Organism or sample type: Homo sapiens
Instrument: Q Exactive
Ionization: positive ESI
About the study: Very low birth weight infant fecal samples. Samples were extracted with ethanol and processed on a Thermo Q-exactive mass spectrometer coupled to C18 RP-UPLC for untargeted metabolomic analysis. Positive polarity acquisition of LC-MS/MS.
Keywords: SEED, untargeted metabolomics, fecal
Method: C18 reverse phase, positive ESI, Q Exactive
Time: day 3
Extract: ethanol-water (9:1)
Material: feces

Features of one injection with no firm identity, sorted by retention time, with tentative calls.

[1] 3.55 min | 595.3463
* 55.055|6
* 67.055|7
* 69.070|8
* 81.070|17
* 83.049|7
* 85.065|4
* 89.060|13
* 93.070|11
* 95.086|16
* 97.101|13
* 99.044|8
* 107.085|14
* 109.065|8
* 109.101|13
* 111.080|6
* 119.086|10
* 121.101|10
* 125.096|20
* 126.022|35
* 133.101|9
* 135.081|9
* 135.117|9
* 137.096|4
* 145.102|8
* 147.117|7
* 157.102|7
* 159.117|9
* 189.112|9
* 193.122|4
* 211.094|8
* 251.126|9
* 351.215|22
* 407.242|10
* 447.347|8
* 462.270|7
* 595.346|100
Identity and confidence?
Best ion formula, uncertain: C32H51O10+. This scan alone may not settle the call. (p = 0.67).
Peak assignments: 595.346: C32H51O10+ precursor | 447.347: C28H47O4+ | 407.242: C23H35O6+ | 351.215: C20H31O5+ | 193.122: C12H17O2+ | 189.112: C9H17O4+ | 159.117: C12H15+ | 157.102: C12H13+ | 147.117: C11H15+ | 145.102: C11H13+ | 137.096: C9H13O+ | 135.117: C10H15+ | 135.081: C9H11O+ | 133.101: C10H13+ | 125.096: C8H13O+ | 121.101: C9H13+ | 119.086: C9H11+ | 111.080: C7H11O+ | 109.101: C8H13+ | 109.065: C7H9O+ | 107.085: C8H11+ | 99.044: C5H7O2+ | 97.101: C7H13+ | 95.086: C7H11+ | 93.070: C7H9+ | 89.060: C4H9O2+ | 85.065: C5H9O+ | 83.049: C5H7O+ | 81.070: C6H9+ | 69.070: C5H9+ | 67.055: C5H7+ | 55.055: C4H7+

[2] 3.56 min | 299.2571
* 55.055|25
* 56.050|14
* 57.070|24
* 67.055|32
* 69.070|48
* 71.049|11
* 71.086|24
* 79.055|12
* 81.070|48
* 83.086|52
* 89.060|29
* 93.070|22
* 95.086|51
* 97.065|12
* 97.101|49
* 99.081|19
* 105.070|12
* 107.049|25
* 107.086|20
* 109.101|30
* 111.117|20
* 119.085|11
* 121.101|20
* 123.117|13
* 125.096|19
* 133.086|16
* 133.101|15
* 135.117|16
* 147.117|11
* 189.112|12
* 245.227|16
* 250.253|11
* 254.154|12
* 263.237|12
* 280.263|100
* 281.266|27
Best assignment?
The ion is C18H35O3+. (p = 1.00).
Peak assignments: 263.237: C18H31O+ | 245.227: C18H29+ | 147.117: C11H15+ | 135.117: C10H15+ | 133.101: C10H13+ | 125.096: C8H13O+ | 123.117: C9H15+ | 121.101: C9H13+ | 119.085: C9H11+ | 111.117: C8H15+ | 109.101: C8H13+ | 107.086: C8H11+ | 107.049: C7H7O+ | 105.070: C8H9+ | 99.081: C6H11O+ | 97.101: C7H13+ | 97.065: C6H9O+ | 95.086: C7H11+ | 93.070: C7H9+ | 83.086: C6H11+ | 81.070: C6H9+ | 79.055: C6H7+ | 71.086: C5H11+ | 71.049: C4H7O+ | 69.070: C5H9+ | 67.055: C5H7+ | 57.070: C4H9+ | 55.055: C4H7+

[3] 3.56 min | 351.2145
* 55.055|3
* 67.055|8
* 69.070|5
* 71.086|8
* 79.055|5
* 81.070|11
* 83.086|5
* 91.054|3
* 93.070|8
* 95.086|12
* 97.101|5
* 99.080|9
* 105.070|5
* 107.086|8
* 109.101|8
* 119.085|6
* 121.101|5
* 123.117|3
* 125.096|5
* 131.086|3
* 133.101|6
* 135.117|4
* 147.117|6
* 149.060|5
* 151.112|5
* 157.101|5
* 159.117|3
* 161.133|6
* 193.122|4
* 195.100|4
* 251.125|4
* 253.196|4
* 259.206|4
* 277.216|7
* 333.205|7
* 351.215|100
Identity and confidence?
Best ion formula, uncertain: C18H32NaO5+. (p = 0.72).
Peak assignments: 351.215: C18H32NaO5+ precursor | 333.205: C18H30NaO4+ | 277.216: C18H29O2+ | 259.206: C18H27O+ | 251.125: C12H20NaO4+ | 195.100: C9H16NaO3+ | 193.122: C12H17O2+ | 161.133: C12H17+ | 159.117: C12H15+ | 157.101: C12H13+ | 151.112: C10H15O+ | 149.060: C9H9O2+ | 147.117: C11H15+ | 135.117: C10H15+ | 133.101: C10H13+ | 131.086: C10H11+ | 125.096: C8H13O+ | 123.117: C9H15+ | 121.101: C9H13+ | 119.085: C9H11+ | 109.101: C8H13+ | 107.086: C8H11+ | 105.070: C8H9+ | 99.080: C6H11O+ | 97.101: C7H13+ | 95.086: C7H11+ | 93.070: C7H9+ | 91.054: C7H7+ | 83.086: C6H11+ | 81.070: C6H9+ | 79.055: C6H7+ | 71.086: C5H11+ | 69.070: C5H9+ | 67.055: C5H7+ | 55.055: C4H7+

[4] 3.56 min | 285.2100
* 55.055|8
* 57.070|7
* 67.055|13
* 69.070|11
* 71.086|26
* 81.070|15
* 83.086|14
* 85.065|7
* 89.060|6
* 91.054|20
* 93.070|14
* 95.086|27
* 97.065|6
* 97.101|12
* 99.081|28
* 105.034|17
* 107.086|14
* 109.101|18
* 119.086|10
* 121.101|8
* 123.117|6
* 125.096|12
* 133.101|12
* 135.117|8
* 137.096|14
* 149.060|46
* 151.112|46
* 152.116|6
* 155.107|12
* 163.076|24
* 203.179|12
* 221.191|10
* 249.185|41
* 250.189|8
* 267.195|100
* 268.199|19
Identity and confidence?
Low-mass fragments fit 135.117 C10H15+, 123.117 C9H15+, 121.101 C9H13+, 109.101 C8H13+, 107.086 C8H11+, 97.101 C7H13+, 95.086 C7H11+, 93.070 C7H9+, 83.086 C6H11+, 81.070 C6H9+, 71.086 C5H11+, 69.070 C5H9+, 67.055 C5H7+, 57.070 C4H9+, 55.055 C4H7+. No formula scored well. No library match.

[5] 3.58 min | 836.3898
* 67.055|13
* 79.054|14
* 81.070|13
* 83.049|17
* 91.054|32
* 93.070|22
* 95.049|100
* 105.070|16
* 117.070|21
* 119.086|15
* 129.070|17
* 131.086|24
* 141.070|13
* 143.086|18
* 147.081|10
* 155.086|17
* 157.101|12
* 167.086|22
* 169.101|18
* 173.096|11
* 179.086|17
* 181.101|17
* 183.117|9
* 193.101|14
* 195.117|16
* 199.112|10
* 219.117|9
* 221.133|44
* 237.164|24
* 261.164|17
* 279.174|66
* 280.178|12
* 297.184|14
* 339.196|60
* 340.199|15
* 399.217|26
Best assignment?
Low-mass fragments fit 169.101 C13H13+, 157.101 C12H13+, 155.086 C12H11+, 143.086 C11H11+, 141.070 C11H9+, 131.086 C10H11+, 129.070 C10H9+, 119.086 C9H11+, 117.070 C9H9+, 105.070 C8H9+, 93.070 C7H9+, 91.054 C7H7+, 81.070 C6H9+, 79.054 C6H7+, 67.055 C5H7+. Commonly read as 91.054 (benzyl or tropylium), though other structures fit. No formula scored well. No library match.

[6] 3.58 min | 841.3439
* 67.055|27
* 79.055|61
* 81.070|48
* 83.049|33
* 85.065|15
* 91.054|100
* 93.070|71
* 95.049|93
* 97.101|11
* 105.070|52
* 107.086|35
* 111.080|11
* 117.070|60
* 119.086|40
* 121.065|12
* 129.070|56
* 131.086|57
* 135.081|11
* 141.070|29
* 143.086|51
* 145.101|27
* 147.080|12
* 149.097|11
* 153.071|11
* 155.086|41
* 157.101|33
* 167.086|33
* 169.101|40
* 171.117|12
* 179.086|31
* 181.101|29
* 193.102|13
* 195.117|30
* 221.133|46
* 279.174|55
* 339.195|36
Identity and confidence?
Low-mass fragments fit 171.117 C13H15+, 169.101 C13H13+, 157.101 C12H13+, 155.086 C12H11+, 145.101 C11H13+, 143.086 C11H11+, 141.070 C11H9+, 131.086 C10H11+, 129.070 C10H9+, 119.086 C9H11+, 117.070 C9H9+, 107.086 C8H11+, 105.070 C8H9+, 97.101 C7H13+, 93.070 C7H9+, 91.054 C7H7+, 81.070 C6H9+, 79.055 C6H7+, 67.055 C5H7+. Commonly read as 91.054 (benzyl or tropylium), though other structures fit. No formula scored well. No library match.

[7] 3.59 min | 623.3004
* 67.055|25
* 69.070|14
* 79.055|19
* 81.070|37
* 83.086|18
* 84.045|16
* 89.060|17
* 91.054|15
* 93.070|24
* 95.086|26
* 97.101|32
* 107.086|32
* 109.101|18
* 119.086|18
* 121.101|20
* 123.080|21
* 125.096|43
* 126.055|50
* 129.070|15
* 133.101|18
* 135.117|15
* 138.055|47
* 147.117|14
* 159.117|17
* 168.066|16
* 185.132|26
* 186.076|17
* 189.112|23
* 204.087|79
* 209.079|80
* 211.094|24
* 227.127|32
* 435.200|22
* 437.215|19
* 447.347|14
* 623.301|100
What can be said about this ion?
Low-mass fragments fit 159.117 C12H15+, 147.117 C11H15+, 135.117 C10H15+, 133.101 C10H13+, 129.070 C10H9+, 121.101 C9H13+, 119.086 C9H11+, 109.101 C8H13+, 107.086 C8H11+, 97.101 C7H13+, 95.086 C7H11+, 93.070 C7H9+, 91.054 C7H7+, 89.060 C4H9O2+, 84.045 C4H6NO+, 83.086 C6H11+, 81.070 C6H9+, 79.055 C6H7+, 69.070 C5H9+, 67.055 C5H7+. Commonly read as 91.054 (benzyl or tropylium), 89.060 (polyethylene glycol unit), 84.045 (glutamate or glutamine fragment), though other structures fit. No formula scored well. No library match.

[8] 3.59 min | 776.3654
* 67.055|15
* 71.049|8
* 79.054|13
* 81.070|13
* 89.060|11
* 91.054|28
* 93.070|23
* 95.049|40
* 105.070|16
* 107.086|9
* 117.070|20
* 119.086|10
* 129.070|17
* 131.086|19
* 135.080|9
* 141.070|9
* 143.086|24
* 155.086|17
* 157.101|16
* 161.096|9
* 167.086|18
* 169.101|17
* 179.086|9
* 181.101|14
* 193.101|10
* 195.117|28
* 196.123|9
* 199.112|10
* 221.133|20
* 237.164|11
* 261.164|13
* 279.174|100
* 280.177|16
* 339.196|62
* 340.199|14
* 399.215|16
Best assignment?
C36H58NO17+; most likely C36H54O17 as [M+NH4]+. No structure assigned. (p = 0.85).
Peak assignments: 399.215: C24H31O5+ | 339.196: C22H27O3+ | 279.174: C20H23O+ | 261.164: C20H21+ | 237.164: C18H21+ | 221.133: C17H17+ | 199.112: C14H15O+ | 195.117: C15H15+ | 193.101: C15H13+ | 181.101: C14H13+ | 179.086: C14H11+ | 169.101: C13H13+ | 167.086: C13H11+ | 161.096: C11H13O+ | 157.101: C12H13+ | 155.086: C12H11+ | 143.086: C11H11+ | 141.070: C11H9+ | 135.080: C9H11O+ | 131.086: C10H11+ | 129.070: C10H9+ | 119.086: C9H11+ | 117.070: C9H9+ | 107.086: C8H11+ | 105.070: C8H9+ | 95.049: C6H7O+ | 93.070: C7H9+ | 91.054: C7H7+ | 89.060: C4H9O2+ | 81.070: C6H9+ | 79.054: C6H7+ | 71.049: C4H7O+ | 67.055: C5H7+

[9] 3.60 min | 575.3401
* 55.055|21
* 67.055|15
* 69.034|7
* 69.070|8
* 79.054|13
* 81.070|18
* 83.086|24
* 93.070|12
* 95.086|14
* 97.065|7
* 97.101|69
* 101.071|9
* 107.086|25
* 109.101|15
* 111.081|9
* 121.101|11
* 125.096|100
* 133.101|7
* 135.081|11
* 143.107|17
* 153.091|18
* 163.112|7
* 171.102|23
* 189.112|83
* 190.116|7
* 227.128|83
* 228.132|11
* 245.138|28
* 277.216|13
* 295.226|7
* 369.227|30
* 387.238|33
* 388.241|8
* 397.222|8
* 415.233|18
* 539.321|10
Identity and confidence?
Best ion formula, uncertain: C29H51O11+.
Peak assignments: 539.321: C29H47O9+ | 415.233: C21H35O8+ | 397.222: C21H33O7+ | 387.238: C20H35O7+ | 369.227: C20H33O6+ | 295.226: C18H31O3+ | 277.216: C18H29O2+ | 245.138: C12H21O5+ | 227.128: C12H19O4+ | 189.112: C9H17O4+ | 171.102: C9H15O3+ | 163.112: C11H15O+ | 153.091: C9H13O2+ | 143.107: C8H15O2+ | 135.081: C9H11O+ | 133.101: C10H13+ | 125.096: C8H13O+ | 121.101: C9H13+ | 111.081: C7H11O+ | 109.101: C8H13+ | 107.086: C8H11+ | 97.101: C7H13+ | 97.065: C6H9O+ | 95.086: C7H11+ | 93.070: C7H9+ | 83.086: C6H11+ | 81.070: C6H9+ | 79.054: C6H7+ | 69.070: C5H9+ | 69.034: C4H5O+ | 67.055: C5H7+ | 55.055: C4H7+

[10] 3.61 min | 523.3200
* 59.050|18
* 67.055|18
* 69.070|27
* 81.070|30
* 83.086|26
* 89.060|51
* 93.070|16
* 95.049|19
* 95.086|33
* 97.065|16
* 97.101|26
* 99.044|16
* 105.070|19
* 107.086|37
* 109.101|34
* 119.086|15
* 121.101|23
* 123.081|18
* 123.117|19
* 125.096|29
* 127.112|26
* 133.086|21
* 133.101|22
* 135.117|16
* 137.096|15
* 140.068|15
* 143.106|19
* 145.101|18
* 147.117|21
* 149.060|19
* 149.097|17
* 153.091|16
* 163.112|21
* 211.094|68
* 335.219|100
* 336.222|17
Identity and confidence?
Low-mass fragments fit 147.117 C11H15+, 145.101 C11H13+, 135.117 C10H15+, 133.101 C10H13+, 123.117 C9H15+, 121.101 C9H13+, 119.086 C9H11+, 109.101 C8H13+, 107.086 C8H11+, 105.070 C8H9+, 97.101 C7H13+, 95.086 C7H11+, 93.070 C7H9+, 89.060 C4H9O2+, 83.086 C6H11+, 81.070 C6H9+, 69.070 C5H9+, 67.055 C5H7+, 59.050 C3H7O+. Commonly read as 89.060 (polyethylene glycol unit), though other structures fit. No formula scored well. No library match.

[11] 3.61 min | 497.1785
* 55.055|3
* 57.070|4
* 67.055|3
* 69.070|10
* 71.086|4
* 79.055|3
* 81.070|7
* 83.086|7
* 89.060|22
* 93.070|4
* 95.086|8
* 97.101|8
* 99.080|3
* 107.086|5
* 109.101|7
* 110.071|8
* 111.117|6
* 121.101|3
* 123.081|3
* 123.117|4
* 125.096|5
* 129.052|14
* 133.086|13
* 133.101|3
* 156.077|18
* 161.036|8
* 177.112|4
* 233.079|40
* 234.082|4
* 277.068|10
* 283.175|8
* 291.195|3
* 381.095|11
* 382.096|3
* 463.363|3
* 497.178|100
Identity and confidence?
C25H30NaO9+; most likely C25H30O9 as [M+Na]+. No structure assigned. This scan alone may not settle the call. (p = 0.83).
Peak assignments: 497.178: C25H30NaO9+ precursor | 381.095: C19H18NaO7+ | 277.068: C12H14NaO6+ | 233.079: C11H14NaO4+ | 177.112: C8H17O4+ | 133.101: C10H13+ | 133.086: C6H13O3+ | 129.052: C4H10NaO3+ | 125.096: C8H13O+ | 123.117: C9H15+ | 123.081: C8H11O+ | 121.101: C9H13+ | 111.117: C8H15+ | 109.101: C8H13+ | 107.086: C8H11+ | 99.080: C6H11O+ | 97.101: C7H13+ | 95.086: C7H11+ | 93.070: C7H9+ | 89.060: C4H9O2+ | 83.086: C6H11+ | 81.070: C6H9+ | 79.055: C6H7+ | 71.086: C5H11+ | 69.070: C5H9+ | 67.055: C5H7+ | 57.070: C4H9+ | 55.055: C4H7+

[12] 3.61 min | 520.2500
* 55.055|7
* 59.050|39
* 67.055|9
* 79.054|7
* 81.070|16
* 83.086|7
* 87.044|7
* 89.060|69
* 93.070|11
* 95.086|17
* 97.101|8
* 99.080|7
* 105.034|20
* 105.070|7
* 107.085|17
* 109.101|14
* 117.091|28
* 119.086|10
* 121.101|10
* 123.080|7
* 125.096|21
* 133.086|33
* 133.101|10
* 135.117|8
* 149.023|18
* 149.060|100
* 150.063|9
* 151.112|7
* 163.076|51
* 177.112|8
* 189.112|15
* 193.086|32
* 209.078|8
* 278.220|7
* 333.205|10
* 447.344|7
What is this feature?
Best ion formula, uncertain: C27H38NO9+. (p = 0.56).
Peak assignments: 333.205: C20H29O4+ | 193.086: C11H13O3+ | 189.112: C9H17O4+ | 177.112: C8H17O4+ | 163.076: C10H11O2+ | 151.112: C10H15O+ | 149.060: C9H9O2+ | 149.023: C8H5O3+ | 135.117: C10H15+ | 133.101: C10H13+ | 133.086: C6H13O3+ | 125.096: C8H13O+ | 123.080: C8H11O+ | 121.101: C9H13+ | 119.086: C9H11+ | 117.091: C6H13O2+ | 109.101: C8H13+ | 107.085: C8H11+ | 105.070: C8H9+ | 105.034: C7H5O+ | 99.080: C6H11O+ | 97.101: C7H13+ | 95.086: C7H11+ | 93.070: C7H9+ | 89.060: C4H9O2+ | 87.044: C4H7O2+ | 83.086: C6H11+ | 81.070: C6H9+ | 79.054: C6H7+ | 67.055: C5H7+ | 59.050: C3H7O+ | 55.055: C4H7+

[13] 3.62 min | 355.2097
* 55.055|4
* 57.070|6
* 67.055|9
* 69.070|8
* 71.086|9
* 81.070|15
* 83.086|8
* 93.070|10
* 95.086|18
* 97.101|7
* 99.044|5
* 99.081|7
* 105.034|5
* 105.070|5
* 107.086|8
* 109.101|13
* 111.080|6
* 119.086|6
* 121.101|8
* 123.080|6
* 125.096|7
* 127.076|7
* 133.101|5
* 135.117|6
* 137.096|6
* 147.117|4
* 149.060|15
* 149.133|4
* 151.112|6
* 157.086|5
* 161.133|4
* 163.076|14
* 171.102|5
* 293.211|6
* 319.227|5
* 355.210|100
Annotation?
Best ion formula, uncertain: C19H31O6+. Another ion of the same compound would help confirm this. (p = 0.70).
Peak assignments: 355.210: C19H31O6+ precursor | 293.211: C18H29O3+ | 171.102: C9H15O3+ | 163.076: C10H11O2+ | 161.133: C12H17+ | 157.086: C8H13O3+ | 151.112: C10H15O+ | 149.133: C11H17+ | 149.060: C9H9O2+ | 147.117: C11H15+ | 137.096: C9H13O+ | 135.117: C10H15+ | 133.101: C10H13+ | 127.076: C7H11O2+ | 125.096: C8H13O+ | 123.080: C8H11O+ | 121.101: C9H13+ | 119.086: C9H11+ | 111.080: C7H11O+ | 109.101: C8H13+ | 107.086: C8H11+ | 105.070: C8H9+ | 105.034: C7H5O+ | 99.081: C6H11O+ | 99.044: C5H7O2+ | 97.101: C7H13+ | 95.086: C7H11+ | 93.070: C7H9+ | 83.086: C6H11+ | 81.070: C6H9+ | 71.086: C5H11+ | 69.070: C5H9+ | 67.055: C5H7+ | 57.070: C4H9+ | 55.055: C4H7+

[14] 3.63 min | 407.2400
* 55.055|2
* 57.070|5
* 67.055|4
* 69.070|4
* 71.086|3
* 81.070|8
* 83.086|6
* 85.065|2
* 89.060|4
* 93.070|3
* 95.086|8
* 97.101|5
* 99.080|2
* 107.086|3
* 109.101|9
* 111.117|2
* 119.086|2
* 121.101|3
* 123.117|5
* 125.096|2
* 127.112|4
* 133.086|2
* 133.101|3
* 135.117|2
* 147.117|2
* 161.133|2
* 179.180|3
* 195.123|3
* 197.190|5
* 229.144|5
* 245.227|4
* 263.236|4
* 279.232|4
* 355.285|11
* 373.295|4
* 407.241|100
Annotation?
Best ion formula, uncertain: C21H36NaO6+. (p = 0.64).
Peak assignments: 407.241: C21H36NaO6+ precursor | 279.232: C18H31O2+ | 245.227: C18H29+ | 229.144: C12H21O4+ | 197.190: C13H25O+ | 195.123: C8H19O5+ | 179.180: C13H23+ | 161.133: C12H17+ | 147.117: C11H15+ | 135.117: C10H15+ | 133.101: C10H13+ | 127.112: C8H15O+ | 125.096: C8H13O+ | 123.117: C9H15+ | 121.101: C9H13+ | 119.086: C9H11+ | 111.117: C8H15+ | 109.101: C8H13+ | 107.086: C8H11+ | 99.080: C6H11O+ | 97.101: C7H13+ | 95.086: C7H11+ | 93.070: C7H9+ | 85.065: C5H9O+ | 83.086: C6H11+ | 81.070: C6H9+ | 71.086: C5H11+ | 69.070: C5H9+ | 67.055: C5H7+ | 57.070: C4H9+ | 55.055: C4H7+

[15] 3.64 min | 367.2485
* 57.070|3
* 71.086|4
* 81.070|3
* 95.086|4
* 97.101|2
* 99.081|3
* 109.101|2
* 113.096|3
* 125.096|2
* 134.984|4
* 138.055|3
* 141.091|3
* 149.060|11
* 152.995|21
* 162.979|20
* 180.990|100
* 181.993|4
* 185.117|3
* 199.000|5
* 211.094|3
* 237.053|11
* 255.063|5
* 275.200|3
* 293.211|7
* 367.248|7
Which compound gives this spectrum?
Best ion formula, uncertain: C21H35O5+. This scan alone may not settle the call. Some main peaks are unassigned, so the spectrum may be mixed.
